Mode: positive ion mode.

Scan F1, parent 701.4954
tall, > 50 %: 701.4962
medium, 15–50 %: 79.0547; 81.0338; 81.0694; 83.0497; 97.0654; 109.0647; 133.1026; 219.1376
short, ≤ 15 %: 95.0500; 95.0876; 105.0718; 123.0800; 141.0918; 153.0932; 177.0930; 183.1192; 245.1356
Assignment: No confident match or formula. tR 697 s.

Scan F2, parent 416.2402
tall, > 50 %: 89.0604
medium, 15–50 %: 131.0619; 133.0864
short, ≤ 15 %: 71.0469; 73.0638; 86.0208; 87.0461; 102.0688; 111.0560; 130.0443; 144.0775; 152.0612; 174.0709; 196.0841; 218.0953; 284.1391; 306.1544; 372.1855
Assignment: Not annotated. tR 701 s.

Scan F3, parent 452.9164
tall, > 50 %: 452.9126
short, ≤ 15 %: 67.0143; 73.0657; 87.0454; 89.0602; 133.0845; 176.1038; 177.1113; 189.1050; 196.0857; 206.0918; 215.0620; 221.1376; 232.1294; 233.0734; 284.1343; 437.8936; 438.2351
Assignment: Unknown. tR 710 s.

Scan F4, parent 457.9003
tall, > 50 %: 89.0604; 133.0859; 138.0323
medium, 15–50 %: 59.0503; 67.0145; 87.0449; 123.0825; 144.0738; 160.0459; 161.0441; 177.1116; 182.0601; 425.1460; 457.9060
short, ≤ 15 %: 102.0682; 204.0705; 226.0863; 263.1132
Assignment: Unknown. tR 713 s.

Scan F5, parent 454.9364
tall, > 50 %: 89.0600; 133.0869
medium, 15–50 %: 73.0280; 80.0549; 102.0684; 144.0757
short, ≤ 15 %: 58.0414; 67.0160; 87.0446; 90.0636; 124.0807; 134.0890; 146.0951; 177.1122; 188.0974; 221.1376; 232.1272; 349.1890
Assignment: Unknown. tR 715 s.

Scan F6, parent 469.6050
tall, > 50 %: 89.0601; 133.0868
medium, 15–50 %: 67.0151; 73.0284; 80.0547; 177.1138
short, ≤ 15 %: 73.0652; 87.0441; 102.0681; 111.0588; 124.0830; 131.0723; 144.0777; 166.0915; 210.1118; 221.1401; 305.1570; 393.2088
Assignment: No confident match or formula. tR 719 s.

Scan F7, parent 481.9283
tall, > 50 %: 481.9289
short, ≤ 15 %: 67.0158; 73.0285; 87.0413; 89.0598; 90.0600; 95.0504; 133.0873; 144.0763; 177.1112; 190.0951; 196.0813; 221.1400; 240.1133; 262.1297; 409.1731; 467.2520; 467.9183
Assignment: Unknown. tR 719 s.

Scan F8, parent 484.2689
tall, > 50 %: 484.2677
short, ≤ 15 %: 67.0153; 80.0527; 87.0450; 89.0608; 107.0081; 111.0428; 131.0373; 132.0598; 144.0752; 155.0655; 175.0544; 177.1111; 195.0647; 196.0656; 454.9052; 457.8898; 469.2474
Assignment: Not annotated. tR 721 s.

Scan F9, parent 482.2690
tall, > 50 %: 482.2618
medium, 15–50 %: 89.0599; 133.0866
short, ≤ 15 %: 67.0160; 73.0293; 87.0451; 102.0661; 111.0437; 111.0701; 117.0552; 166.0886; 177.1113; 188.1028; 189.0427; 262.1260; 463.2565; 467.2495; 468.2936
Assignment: Unknown. tR 723 s.

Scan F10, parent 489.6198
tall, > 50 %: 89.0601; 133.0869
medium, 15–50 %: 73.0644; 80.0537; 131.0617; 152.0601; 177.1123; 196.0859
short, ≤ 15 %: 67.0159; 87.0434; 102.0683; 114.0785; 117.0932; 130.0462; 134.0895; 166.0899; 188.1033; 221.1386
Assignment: No annotation. tR 727 s.

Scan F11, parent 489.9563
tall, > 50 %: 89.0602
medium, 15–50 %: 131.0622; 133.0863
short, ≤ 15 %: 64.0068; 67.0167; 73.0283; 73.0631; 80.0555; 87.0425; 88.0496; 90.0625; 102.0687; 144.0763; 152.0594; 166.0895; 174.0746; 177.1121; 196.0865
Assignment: No annotation. tR 727 s.

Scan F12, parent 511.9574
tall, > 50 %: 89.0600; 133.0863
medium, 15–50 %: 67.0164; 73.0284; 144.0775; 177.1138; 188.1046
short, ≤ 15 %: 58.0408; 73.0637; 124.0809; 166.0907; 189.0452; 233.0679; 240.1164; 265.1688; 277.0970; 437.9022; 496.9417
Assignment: Not annotated. tR 731 s.

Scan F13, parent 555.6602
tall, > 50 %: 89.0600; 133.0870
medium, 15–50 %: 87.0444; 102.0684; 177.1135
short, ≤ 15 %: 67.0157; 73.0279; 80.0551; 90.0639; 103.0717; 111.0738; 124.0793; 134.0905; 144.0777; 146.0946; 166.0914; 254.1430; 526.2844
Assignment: Unknown. tR 746 s.

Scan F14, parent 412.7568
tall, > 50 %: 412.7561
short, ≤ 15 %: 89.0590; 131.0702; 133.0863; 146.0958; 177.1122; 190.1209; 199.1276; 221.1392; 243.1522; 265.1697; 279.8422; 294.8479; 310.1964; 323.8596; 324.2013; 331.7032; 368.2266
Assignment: No confident match or formula. tR 749 s.

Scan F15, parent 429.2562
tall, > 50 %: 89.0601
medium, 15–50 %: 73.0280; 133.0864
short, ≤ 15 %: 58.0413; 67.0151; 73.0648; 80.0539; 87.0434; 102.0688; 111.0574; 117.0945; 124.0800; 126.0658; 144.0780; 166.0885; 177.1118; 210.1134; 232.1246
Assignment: Unknown. tR 750 s.

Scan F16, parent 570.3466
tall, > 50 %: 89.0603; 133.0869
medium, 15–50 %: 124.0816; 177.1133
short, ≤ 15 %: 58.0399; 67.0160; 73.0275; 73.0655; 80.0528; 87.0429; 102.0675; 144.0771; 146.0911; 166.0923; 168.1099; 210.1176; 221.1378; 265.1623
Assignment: Not annotated. tR 752 s.

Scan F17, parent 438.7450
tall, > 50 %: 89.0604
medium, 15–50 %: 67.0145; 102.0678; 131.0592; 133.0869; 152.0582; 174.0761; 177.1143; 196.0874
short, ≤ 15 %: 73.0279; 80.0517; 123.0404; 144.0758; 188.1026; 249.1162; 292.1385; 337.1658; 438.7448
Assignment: Unassigned. tR 752 s.

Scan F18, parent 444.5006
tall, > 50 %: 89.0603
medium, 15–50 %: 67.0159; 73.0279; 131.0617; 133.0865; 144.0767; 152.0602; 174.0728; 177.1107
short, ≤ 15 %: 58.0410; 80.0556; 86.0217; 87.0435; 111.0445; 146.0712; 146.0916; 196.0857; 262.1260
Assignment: No annotation. tR 753 s.

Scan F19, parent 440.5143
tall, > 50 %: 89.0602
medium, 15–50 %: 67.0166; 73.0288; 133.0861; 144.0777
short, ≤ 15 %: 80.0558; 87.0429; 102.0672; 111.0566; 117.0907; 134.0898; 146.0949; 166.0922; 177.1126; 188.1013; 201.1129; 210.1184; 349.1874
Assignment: Unassigned. tR 754 s.

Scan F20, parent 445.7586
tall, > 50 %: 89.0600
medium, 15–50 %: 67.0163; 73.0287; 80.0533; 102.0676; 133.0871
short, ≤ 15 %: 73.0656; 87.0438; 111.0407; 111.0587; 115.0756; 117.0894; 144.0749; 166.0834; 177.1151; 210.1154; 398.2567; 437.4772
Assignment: No annotation. tR 754 s.

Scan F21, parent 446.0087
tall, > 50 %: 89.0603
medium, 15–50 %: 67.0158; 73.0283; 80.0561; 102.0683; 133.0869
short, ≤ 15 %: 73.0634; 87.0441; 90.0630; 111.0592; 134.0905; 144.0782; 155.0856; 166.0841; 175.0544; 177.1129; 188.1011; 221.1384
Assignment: No confident match or formula. tR 754 s.

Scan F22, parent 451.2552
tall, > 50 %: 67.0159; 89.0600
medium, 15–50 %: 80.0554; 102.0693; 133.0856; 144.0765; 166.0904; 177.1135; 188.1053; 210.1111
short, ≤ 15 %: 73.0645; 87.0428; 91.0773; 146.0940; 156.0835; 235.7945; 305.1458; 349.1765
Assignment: No confident match or formula. tR 755 s.

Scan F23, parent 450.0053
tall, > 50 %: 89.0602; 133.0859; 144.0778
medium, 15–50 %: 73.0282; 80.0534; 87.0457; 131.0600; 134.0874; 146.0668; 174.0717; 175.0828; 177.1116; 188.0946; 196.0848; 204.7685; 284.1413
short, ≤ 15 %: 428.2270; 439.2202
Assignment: Unknown. tR 755 s.

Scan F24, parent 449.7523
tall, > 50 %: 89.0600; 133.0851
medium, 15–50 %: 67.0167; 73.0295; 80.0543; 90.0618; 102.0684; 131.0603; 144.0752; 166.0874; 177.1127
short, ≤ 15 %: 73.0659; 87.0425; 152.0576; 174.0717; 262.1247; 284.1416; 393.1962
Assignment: Not annotated. tR 755 s.

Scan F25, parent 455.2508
tall, > 50 %: 89.0592 [C4H9O2+]; 455.2472 [C20H39O11+ precursor]
short, ≤ 15 %: 58.0422; 67.0143; 73.0298; 80.0535; 87.0452; 102.0668; 131.0587; 133.0862 [C6H13O3+]; 134.0896; 168.1031; 174.0705; 177.1136; 196.0902; 218.1024; 284.1408; 444.7328
Assignment: Ion formula probably C20H39O11+. Confidence 0.61. tR 756 s.

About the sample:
Organism: Mus musculus
Mass spectrometer: 6545 Q-TOF LC/MS
Study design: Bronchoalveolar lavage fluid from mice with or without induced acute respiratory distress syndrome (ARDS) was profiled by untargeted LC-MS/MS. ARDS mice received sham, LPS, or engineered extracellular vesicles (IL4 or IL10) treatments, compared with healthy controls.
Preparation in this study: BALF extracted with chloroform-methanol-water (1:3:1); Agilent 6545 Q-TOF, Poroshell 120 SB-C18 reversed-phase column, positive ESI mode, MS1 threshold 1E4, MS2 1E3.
Health: ARDS
Extract: chloroform-methanol-water (1:3:1)
Material: bronchoalveolar lavage fluid
Latitude and longitude as deposited: 40.00 N, 83.02 W
Treatment: ARDS, sham treatment
Project: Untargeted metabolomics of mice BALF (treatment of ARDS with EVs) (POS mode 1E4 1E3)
